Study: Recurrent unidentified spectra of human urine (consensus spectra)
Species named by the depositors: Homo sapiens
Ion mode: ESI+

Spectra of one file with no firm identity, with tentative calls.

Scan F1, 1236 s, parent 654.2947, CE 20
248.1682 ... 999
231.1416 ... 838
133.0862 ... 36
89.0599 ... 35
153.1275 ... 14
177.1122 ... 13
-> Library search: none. Formula candidates: C32H48NO11S+ 0.71.

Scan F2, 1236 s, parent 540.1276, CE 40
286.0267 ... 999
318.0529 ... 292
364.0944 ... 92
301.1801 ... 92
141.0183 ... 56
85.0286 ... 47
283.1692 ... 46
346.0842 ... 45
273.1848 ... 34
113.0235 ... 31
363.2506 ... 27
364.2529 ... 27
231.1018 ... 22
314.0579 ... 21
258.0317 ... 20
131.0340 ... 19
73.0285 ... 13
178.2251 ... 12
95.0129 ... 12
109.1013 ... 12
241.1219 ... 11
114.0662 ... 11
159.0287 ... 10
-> Likely formula C24H26ClNO11 ([M+H]+, ion C24H27ClNO11+). Likely class: Organooxygen compounds. Estimated probability 0.89.
Chance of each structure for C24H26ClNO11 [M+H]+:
  0.17 CCOC(=O)c1c(COC2OC(C(=O)O)C(O)C(O)C2O)nc(C)c(C(=O)OC)c1-c1ccccc1Cl (in silico)
  0.83 none of these

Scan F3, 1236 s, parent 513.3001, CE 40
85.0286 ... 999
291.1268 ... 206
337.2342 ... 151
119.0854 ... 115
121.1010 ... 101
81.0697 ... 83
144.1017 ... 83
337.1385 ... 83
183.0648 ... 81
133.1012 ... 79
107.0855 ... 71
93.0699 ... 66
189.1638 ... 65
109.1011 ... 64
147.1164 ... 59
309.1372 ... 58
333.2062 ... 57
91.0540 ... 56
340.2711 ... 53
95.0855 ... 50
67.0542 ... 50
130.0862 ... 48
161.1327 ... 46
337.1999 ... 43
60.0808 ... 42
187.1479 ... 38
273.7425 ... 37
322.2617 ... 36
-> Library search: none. No formula scored well. Fragments with one fitting formula: 121.1010 C9H13+, 119.0854 C9H11+, 85.0286 C4H5O2+.

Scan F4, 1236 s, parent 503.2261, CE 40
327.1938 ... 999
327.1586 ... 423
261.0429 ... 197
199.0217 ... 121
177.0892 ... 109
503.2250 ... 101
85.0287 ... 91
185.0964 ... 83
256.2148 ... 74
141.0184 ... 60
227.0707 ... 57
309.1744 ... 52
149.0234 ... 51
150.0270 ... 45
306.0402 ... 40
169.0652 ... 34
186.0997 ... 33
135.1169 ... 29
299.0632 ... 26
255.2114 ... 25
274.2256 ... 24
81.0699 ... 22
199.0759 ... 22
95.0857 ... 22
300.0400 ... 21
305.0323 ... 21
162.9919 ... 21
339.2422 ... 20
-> Likely formula C25H36O9 ([M+Na]+, ion C25H36NaO9+). Estimated probability 0.89.
Chance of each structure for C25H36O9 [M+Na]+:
  0.10 11-Oxo-androsterone glucuronide, CC12CC(=O)C3C(CCC4CC(OC5OC(C(=O)O)C(O)C(O)C5O)CCC43C)C1CCC2=O
  0.90 none of these

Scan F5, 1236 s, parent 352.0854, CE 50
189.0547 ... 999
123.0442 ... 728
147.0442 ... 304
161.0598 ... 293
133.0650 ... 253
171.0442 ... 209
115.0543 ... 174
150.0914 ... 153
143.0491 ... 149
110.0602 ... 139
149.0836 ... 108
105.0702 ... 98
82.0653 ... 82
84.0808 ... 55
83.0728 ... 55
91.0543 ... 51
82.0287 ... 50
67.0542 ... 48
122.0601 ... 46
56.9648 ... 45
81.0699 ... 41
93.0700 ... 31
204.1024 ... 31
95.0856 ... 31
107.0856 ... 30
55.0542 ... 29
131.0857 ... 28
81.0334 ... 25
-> Likely formula C16H17NO6S ([M+H]+, ion C16H18NO6S+). Estimated probability 0.72.

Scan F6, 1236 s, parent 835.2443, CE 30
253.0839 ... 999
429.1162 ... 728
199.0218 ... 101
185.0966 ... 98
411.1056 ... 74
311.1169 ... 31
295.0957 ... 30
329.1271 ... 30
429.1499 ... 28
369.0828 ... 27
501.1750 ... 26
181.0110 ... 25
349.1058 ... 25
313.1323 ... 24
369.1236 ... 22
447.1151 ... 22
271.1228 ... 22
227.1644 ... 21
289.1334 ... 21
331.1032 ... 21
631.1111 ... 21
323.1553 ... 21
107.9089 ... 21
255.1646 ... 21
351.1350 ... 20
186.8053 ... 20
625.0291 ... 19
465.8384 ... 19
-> Tentative composition C40H44NaO18+. Estimated probability 0.79.

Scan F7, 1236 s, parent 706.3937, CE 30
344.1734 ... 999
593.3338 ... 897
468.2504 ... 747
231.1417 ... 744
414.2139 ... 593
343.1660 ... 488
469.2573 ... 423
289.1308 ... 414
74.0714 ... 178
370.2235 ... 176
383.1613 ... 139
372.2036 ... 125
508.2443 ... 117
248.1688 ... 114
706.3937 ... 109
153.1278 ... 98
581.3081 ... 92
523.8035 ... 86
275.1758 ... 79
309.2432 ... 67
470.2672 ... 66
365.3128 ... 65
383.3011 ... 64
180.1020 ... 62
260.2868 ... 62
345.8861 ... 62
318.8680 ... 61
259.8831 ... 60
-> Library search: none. No formula scored well. Fragments with one fitting formula: 153.1278 C10H17O+, 74.0714 C2H8N3+.

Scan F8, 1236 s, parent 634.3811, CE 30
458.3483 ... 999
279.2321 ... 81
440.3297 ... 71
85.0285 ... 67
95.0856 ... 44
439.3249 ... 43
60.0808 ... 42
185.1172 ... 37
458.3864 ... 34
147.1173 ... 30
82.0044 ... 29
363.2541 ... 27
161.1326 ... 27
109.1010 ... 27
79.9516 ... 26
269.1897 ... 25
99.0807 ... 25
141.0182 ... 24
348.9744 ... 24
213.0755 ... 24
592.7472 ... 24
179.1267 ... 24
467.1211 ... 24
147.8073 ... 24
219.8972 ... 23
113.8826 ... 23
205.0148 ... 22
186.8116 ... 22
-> Tentative composition C31H56NO12+. Estimated probability 0.78.
